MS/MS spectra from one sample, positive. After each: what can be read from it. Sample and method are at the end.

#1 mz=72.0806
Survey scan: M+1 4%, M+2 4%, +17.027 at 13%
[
42.1739 : 6.20%
44.0495 : 15.55% C2H6N+ loss of C2H4
55.0541 : 34.91% C4H7+ loss of NH3
64.8614 : 7.82%
72.0807 : 100.00% C4H10N+ (precursor)
]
Ion C4H10N+, likely [M+H]+ of C4H9N; structure open. Estimated probability 0.88. It comes off at 12.5 min. Energy setting: 50.
Chance of each structure: Pyrrolidine, C1CCNC1 as [M+H]+: 0.22 | 1-aminobutan-2-ol, CCC(O)CN as [M+H-H2O]+: 0.03 | other: 0.75

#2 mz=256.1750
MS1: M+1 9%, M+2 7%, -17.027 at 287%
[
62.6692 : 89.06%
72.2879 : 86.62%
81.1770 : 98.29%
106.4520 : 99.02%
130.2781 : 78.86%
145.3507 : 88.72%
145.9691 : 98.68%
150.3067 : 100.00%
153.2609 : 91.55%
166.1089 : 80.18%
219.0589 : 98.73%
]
Composition C10H26NO6+; not identified further. Another ion of the same compound would help confirm this. Much of the strong signal is not assigned to this ion. It comes off at 12.5 min. Energy setting: 50.

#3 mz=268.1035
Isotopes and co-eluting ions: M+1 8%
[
58.1648 : 8.01%
70.6139 : 10.63%
80.1380 : 7.90%
84.6076 : 8.40%
91.8645 : 8.16%
136.0618 : 100.00% C5H6N5+
170.2547 : 8.05%
]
Composition C10H14N5O4+; not identified further. This scan alone may not settle the call. Estimated probability 0.97. It comes off at 12.5 min. Energy setting: 50.
Chance of each structure for C10H13N5O4 [M+H]+: 2-(hydroxymethyl)-5-(2-imino-1H-purin-9-yl)oxolane-3,4-diol, N=c1nc2c(c[nH]1)ncn2C1OC(CO)C(O)C1O: 0.14 | Adenosine, Nc1ncnc2c1ncn2C1OC(CO)C(O)C1O: 0.04 | 2-(6-aminopurin-9-yl)oxane-3,4,5-triol, Nc1ncnc2c1ncn2C1OCC(O)C(O)C1O: 0.04 | other: 0.78

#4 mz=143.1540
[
51.5950 : 19.18%
53.8066 : 17.68%
72.0808 : 64.65% C4H10N+ loss of C4H9N
79.2804 : 18.08%
93.5094 : 18.90%
96.5763 : 18.43%
100.1120 : 100.00% C6H14N+ loss of C2H5N
]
Composition C8H19N2+; not identified further. Estimated probability 1.00. It comes off at 12.5 min. Energy setting: 50.

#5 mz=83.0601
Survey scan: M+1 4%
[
42.0337 : 100.00% C2H4N+ loss of C2H3N
60.8729 : 3.23%
83.0602 : 28.42% C4H7N2+ (precursor)
]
Composition C4H7N2+; not identified further. This scan alone may not settle the call. Estimated probability 0.98. It comes off at 12.5 min. Energy setting: 50.

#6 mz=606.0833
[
94.9201 : 27.59%
152.0568 : 100.00% C5H6N5O+
329.0227 : 30.79%
503.8348 : 28.25%
]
[M+H]+ of C16H25N5O16P2; probably Guanosine diphosphate mannose, Nc1nc2c(ncn2C2OC(COP(=O)(O)OP(=O)(O)OC3OC(CO)C(O)C(O)C3O)C(O)C2O)c(=O)[nH]1 or a near isomer. Class: Purine nucleotides. Estimated probability 0.84. It comes off at 12.5 min. Energy setting: 50.
Chance of each structure for C16H25N5O16P2 [M+H]+: Guanosine diphosphate mannose, Nc1nc2c(ncn2C2OC(COP(=O)(O)OP(=O)(O)OC3OC(CO)C(O)C(O)C3O)C(O)C2O)c(=O)[nH]1: 0.49 | NC1=NC(=O)C2N=CN(C3OC(COP(=O)(O)OP(=O)(O)OC4OC(CO)C(O)C(O)C4O)C(O)C3O)C2=N1: 0.08 | Nc1nc2c(ncn2C2OC(COP(=O)(OC(CO)C(O)C(O)C(O)C=O)OP(=O)(O)O)C(O)C2O)c(=O)[nH]1: 0.06 | Nc1nc2c(ncn2C2OC(C(OP(=O)(O)OP(=O)(O)O)C3OC(CO)C(O)C(O)C3O)C(O)C2O)c(=O)[nH]1: 0.03 | other: 0.34

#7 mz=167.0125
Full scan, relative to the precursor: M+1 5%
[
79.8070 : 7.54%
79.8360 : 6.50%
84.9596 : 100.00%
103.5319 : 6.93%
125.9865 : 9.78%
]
Likely inorganic or metal-containing ion. This scan alone may not settle the call. Estimated probability 0.78. It comes off at 12.4 min. Energy setting: 50.

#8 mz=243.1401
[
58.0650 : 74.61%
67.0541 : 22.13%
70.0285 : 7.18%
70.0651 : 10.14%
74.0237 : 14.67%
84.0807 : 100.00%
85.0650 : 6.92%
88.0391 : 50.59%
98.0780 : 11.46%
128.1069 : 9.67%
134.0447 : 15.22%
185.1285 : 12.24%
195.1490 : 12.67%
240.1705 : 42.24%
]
By mass alone: 85.0650 C5H9O+, 67.0541 C5H7+. It comes off at 12.5 min. Energy setting: 50.

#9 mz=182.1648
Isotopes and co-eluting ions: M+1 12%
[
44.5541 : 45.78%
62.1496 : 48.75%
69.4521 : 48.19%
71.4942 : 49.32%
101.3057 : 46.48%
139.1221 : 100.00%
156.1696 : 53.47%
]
Composition C10H20N3+; not identified further. This scan alone may not settle the call. Much of the strong signal is not assigned to this ion. It comes off at 12.5 min. Energy setting: 50.

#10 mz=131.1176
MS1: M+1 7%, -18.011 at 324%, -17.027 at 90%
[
44.0495 : 8.80% C2H6N+ loss of C4H9NO
85.0847 : 9.33%
88.0755 : 12.04% C4H10NO+ loss of C2H5N
94.9072 : 7.44%
131.1179 : 100.00% C6H15N2O+ (precursor)
]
Ion C6H15N2O+, likely [M+H]+ of C6H14N2O; structure open. Estimated probability 0.72. It comes off at 12.5 min. Energy setting: 50.

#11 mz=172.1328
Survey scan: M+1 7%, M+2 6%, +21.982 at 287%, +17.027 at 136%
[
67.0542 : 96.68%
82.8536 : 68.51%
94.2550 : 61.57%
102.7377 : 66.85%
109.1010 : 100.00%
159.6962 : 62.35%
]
Composition C9H18NO2+; not identified further. Much of the strong signal is not assigned to this ion. It comes off at 12.5 min. Energy setting: 50.

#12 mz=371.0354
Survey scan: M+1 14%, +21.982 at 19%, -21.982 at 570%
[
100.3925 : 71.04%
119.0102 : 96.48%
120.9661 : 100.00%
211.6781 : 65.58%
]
Composition C10H13N4NaO8P+; not identified further. This scan alone may not settle the call. Much of the strong signal is not assigned to this ion. It comes off at 12.5 min. Energy setting: 50.

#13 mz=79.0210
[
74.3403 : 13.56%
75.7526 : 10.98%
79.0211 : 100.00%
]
Composition C2H7OS+; not identified further. This scan alone may not settle the call. It comes off at 12.4 min. Energy setting: 50.

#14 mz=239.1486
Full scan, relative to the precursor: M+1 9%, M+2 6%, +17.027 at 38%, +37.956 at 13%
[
88.5732 : 40.92%
89.0599 : 100.00% C4H9O2+
102.4330 : 34.55%
]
Ion C10H23O6+, likely [M+H]+ of C10H22O6; structure open. This scan alone may not settle the call. Estimated probability 0.71. It comes off at 12.5 min. Energy setting: 50.
Chance of each structure for C10H22O6 [M+H]+: pentaethylene glycol, OCCOCCOCCOCCOCCO: 0.47 | other: 0.53

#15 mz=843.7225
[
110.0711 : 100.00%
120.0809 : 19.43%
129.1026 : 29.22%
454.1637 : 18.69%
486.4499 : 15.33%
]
By mass alone: 120.0809 C8H10N+, 110.0711 C5H8N3+. The spectrum may be mixed. It comes off at 12.5 min. Energy setting: 50.

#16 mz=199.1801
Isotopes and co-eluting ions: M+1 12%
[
74.0965 : 100.00% C4H12N+
100.0752 : 31.47% C5H10NO+ loss of C6H13N
104.0987 : 24.17%
167.0977 : 26.44%
]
Tentative composition C11H23N2O+. Class: Organic carbonic acids and derivatives. Estimated probability 0.83. It comes off at 12.5 min. Energy setting: 50.
Chance of each structure for C11H22N2O [M+H]+: 3-cyclohexyl-1,1-diethylurea, CCN(CC)C(=O)NC1CCCCC1: 0.30 | other: 0.70

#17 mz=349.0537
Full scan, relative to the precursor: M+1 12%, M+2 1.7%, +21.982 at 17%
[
55.2837 : 3.34%
97.0287 : 10.30% C5H5O2+
137.0457 : 100.00% C5H5N4O+ (*n1cnc2c(=O)nc[nH]c21)
295.4414 : 4.38%
]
[M+H]+ of C10H13N4O8P, probably Inosine-5'-monophosphate, O=c1nc[nH]c2c1ncn2C1OC(COP(=O)(O)O)C(O)C1O. Class: Purine nucleotides. Estimated probability 0.88. It comes off at 12.5 min. Energy setting: 50.
Chance of each structure for C10H13N4O8P [M+H]+: Inosine-5'-monophosphate, O=c1nc[nH]c2c1ncn2C1OC(COP(=O)(O)O)C(O)C1O: 0.88 | other: 0.12

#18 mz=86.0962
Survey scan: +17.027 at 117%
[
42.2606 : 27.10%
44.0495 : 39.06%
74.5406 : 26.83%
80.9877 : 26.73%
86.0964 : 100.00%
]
Composition C5H12N+; not identified further. May be an in-source fragment. It comes off at 12.5 min. Energy setting: 50.

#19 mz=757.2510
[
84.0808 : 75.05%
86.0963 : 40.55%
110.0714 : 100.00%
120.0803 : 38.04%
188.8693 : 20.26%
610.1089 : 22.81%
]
By mass alone: 120.0803 C8H10N+, 110.0714 C5H8N3+, 86.0963 C5H12N+, 84.0808 C5H10N+. The spectrum may be mixed. It comes off at 12.5 min. Energy setting: 50.

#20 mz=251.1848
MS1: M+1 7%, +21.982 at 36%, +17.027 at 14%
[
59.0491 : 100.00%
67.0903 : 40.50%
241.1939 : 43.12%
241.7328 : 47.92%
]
Tentative composition C12H27O5+. Much of the strong signal is not assigned to this ion. It comes off at 12.5 min. Energy setting: 50.

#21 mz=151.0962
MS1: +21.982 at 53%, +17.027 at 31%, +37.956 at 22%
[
45.0336 : 100.00% C2H5O+
48.3180 : 32.30%
89.0603 : 34.20% C4H9O2+ loss of C2H6O2
]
Ion C6H15O4+, likely [M+H]+ of C6H14O4; structure open. Class: Organooxygen compounds. Estimated probability 0.99. It comes off at 12.5 min. Energy setting: 50.
Chance of each structure for C6H14O4 [M+H]+: Triethylene glycol, OCCOCCOCCO: 0.38 | 1-[1-(1-hydroxyethoxy)ethoxy]ethanol, CC(O)OC(C)OC(C)O: 0.05 | other: 0.57

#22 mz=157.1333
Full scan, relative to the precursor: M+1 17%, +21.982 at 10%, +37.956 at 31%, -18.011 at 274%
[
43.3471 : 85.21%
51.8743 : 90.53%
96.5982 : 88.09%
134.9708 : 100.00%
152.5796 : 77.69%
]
Composition C8H17N2O+; not identified further. This scan alone may not settle the call. Much of the strong signal is not assigned to this ion. It comes off at 12.5 min. Energy setting: 50.

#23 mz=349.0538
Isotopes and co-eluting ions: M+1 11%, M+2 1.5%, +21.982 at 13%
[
97.0285 : 12.71% C5H5O2+
99.3656 : 3.83%
102.6793 : 3.28%
105.6259 : 3.49%
119.5200 : 3.67%
137.0457 : 100.00% C5H5N4O+ (*n1cnc2c(=O)nc[nH]c21)
]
[M+H]+ of C10H13N4O8P, probably Inosine-5'-monophosphate, O=c1nc[nH]c2c1ncn2C1OC(COP(=O)(O)O)C(O)C1O. Class: Purine nucleotides. Estimated probability 0.88. It comes off at 12.4 min. Energy setting: 50.
Chance of each structure for C10H13N4O8P [M+H]+: Inosine-5'-monophosphate, O=c1nc[nH]c2c1ncn2C1OC(COP(=O)(O)O)C(O)C1O: 0.88 | other: 0.12

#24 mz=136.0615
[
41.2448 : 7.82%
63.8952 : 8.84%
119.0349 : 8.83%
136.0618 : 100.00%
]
Composition C5H6N5+; not identified further. This scan alone may not settle the call. It comes off at 12.5 min. Energy setting: 50.

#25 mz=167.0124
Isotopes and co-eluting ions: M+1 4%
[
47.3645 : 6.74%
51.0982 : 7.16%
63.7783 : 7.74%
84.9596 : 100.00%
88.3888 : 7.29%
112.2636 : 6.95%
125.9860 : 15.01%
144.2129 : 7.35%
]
Likely inorganic or metal-containing ion. This scan alone may not settle the call. Estimated probability 0.78. It comes off at 12.5 min. Energy setting: 50.

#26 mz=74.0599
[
46.0650 : 100.00% C2H8N+ loss of CO
56.0494 : 4.71% C3H6N+ loss of H2O
74.0602 : 6.91% C3H8NO+ (precursor)
]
[M+H]+ of C3H7NO; best candidate, uncertain: Dimethylformamide, CN(C)C=O. Estimated probability 0.53. The spectrum may be mixed. It comes off at 12.4 min. Energy setting: 50.
Chance of each structure for C3H7NO [M+H]+: Dimethylformamide, CN(C)C=O: 0.53 | N-Methylacetamide, CNC(C)=O: 0.13 | Aminoacetone, CC(=O)CN: 0.04 | Propanamide, CCC(N)=O: 0.03 | other: 0.27

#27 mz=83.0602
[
42.0338 : 100.00% C2H4N+ loss of C2H3N
68.8320 : 3.93%
83.0602 : 33.42% C4H7N2+ (precursor)
]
Composition C4H7N2+; not identified further. This scan alone may not settle the call. Estimated probability 0.98. It comes off at 12.4 min. Energy setting: 50.

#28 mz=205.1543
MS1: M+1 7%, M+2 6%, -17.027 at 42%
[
60.0809 : 59.42% C3H10N+
100.0759 : 100.00% C5H10NO+
]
Composition C9H21N2O3+; not identified further. Estimated probability 0.98. It comes off at 12.5 min. Energy setting: 50.

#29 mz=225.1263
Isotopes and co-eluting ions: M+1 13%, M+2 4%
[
58.0651 : 100.00% C3H8N+
58.9327 : 13.56%
100.8715 : 12.88%
167.1266 : 15.60%
168.0690 : 56.93% C5H14NO3S+ loss of C3H7N
171.0124 : 13.89%
225.1269 : 35.82% C8H21N2O3S+ (precursor)
]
Tentative composition C8H21N2O3S+. Estimated probability 0.73. It comes off at 12.5 min. Energy setting: 50.

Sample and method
Organism: Homo sapiens (uninfected)
Acquired on: Thermo Orbitrap Exploris 240
Time: 12 h
Health: uninfected
Treatment: vehicle (DMSO)
Material: red blood cells
Run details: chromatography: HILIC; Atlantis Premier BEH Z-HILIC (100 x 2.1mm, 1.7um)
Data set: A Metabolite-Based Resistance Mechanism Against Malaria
